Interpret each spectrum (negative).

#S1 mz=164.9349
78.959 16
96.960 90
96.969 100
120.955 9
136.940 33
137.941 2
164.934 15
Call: Reads as inorganic or metal-containing ion. (p = 0.80) The spectrum may be mixed. Elutes at 0.7 min. Collision energy 30.

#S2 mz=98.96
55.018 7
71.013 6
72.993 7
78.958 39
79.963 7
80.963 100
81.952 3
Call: Reads as inorganic or metal-containing ion. (p = 0.65). Elutes at 0.7 min. Collision energy 30.

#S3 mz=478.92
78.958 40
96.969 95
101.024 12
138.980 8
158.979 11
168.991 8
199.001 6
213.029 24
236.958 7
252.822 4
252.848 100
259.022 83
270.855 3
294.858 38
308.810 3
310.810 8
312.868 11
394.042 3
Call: Reads as inorganic or metal-containing ion. (p = 0.65). Elutes at 0.7 min. Collision energy 30.

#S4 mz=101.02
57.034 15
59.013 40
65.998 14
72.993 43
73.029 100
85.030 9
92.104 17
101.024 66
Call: Unassigned. Elutes at 0.7 min. Collision energy 30.

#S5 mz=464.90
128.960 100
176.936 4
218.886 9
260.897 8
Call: Reads as inorganic or metal-containing ion. (p = 0.65) The spectrum may be mixed. Elutes at 0.7 min. Collision energy 30.

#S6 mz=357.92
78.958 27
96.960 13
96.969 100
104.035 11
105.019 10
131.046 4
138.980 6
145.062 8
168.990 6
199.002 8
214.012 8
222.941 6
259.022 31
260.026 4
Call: By mass alone: 145.062 C5H9N2O3-, 105.019 C3H5O4-, 104.035 C3H6NO3-. Elutes at 0.8 min. Collision energy 30.

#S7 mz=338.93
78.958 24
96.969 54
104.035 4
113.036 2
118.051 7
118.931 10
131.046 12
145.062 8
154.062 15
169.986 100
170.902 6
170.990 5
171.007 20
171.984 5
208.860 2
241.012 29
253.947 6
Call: By mass alone: 118.051 C4H8NO3-. The spectrum may be mixed. Elutes at 0.8 min. Collision energy 30.

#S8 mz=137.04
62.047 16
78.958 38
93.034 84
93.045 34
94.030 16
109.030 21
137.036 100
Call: Unassigned. Elutes at 0.8 min. Collision energy 30.

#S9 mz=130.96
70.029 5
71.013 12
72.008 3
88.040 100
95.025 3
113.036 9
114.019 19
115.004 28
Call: Unknown. The spectrum may be mixed. Elutes at 0.8 min. Collision energy 30.

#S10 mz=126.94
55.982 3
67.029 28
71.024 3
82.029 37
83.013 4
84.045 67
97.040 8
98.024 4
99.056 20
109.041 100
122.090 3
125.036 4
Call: Not annotated. Elutes at 0.8 min. Collision energy 30.

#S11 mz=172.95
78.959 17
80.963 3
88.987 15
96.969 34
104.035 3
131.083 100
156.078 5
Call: Not annotated. The spectrum may be mixed. Elutes at 0.8 min. Collision energy 30.

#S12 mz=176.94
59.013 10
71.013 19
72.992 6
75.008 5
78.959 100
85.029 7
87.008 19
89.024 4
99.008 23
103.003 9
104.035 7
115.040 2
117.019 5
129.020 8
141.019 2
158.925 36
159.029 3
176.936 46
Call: No confident match or formula. Elutes at 0.8 min. Collision energy 30.

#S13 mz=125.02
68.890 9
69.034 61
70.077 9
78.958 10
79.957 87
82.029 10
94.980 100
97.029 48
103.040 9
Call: No annotation. Elutes at 0.8 min. Collision energy 30.

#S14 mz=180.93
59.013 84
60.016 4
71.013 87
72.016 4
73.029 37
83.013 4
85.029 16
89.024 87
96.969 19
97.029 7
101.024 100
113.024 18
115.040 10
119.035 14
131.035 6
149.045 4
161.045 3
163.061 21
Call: Not annotated. The spectrum may be mixed. Elutes at 0.8 min. Collision energy 30.

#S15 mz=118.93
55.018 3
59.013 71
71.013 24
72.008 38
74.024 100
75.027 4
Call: Not annotated. The spectrum may be mixed. Elutes at 0.8 min. Collision energy 30.

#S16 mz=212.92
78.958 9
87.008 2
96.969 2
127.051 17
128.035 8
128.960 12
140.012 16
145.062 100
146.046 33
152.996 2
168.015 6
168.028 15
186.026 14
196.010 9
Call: No annotation. The spectrum may be mixed. Elutes at 0.8 min. Collision energy 30.

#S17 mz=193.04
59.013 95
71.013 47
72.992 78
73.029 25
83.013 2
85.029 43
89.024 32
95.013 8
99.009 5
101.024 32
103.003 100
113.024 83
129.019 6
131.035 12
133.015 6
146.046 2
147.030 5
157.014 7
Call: By mass alone: 131.035 C5H7O4-, 113.024 C5H5O3-, 101.024 C4H5O3-, 89.024 C3H5O3-, 85.029 C4H5O2-. Elutes at 0.8 min. Collision energy 30.

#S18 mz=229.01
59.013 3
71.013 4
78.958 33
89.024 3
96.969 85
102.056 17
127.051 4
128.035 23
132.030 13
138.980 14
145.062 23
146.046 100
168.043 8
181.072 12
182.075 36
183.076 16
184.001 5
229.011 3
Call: No annotation. Elutes at 0.8 min. Collision energy 30.

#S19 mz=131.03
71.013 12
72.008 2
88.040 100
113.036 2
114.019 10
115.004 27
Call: No annotation. Elutes at 0.8 min. Collision energy 30.

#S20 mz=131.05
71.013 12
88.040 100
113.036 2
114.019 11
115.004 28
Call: No confident match or formula. Elutes at 0.8 min. Collision energy 30.

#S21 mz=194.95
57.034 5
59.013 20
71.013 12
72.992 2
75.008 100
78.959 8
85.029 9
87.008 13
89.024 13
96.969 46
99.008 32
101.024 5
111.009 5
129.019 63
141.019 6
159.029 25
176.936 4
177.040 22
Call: No confident match or formula. Elutes at 0.8 min. Collision energy 30.

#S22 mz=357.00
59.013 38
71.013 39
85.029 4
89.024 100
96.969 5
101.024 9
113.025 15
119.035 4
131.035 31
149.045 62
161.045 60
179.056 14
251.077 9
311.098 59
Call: By mass alone: 149.045 C5H9O5-, 131.035 C5H7O4-, 113.025 C5H5O3-, 101.024 C4H5O3-, 89.024 C3H5O3-, 71.013 C3H3O2-. The spectrum may be mixed. Elutes at 0.8 min. Collision energy 30.

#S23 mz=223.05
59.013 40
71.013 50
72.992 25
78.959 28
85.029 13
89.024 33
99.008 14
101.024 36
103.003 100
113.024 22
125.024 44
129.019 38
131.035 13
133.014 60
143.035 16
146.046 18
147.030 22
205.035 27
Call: By mass alone: 146.046 C5H8NO4-, 143.035 C6H7O4-, 131.035 C5H7O4-, 129.019 C5H5O4-, 113.024 C5H5O3-, 103.003 C3H3O4-, 101.024 C4H5O3-, 99.008 C4H3O3-, 89.024 C3H5O3-, 85.029 C4H5O2-, 71.013 C3H3O2-. Elutes at 0.8 min. Collision energy 30.

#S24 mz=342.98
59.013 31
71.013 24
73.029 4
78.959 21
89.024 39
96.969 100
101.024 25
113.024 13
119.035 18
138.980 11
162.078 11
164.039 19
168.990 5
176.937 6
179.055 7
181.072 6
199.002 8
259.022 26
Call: By mass alone: 119.035 C4H7O4-, 113.024 C5H5O3-, 101.024 C4H5O3-, 89.024 C3H5O3-. Elutes at 0.8 min. Collision energy 30.

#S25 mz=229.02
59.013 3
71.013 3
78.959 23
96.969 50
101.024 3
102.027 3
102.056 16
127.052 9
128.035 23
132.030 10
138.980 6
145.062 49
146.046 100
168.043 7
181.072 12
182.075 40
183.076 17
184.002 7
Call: Unknown. Elutes at 0.8 min. Collision energy 30.

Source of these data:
Organism or sample type: Zea mays
MS platform: Thermo Q Exactive Orbitrap
Time: 16 days after pollination
Treatment: control temperature (normal day / normal night)
Method: negative mode
Material: Maize kernel
This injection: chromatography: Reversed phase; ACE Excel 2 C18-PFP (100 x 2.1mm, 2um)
Project: 2014 Biotron Experiment Metabolites
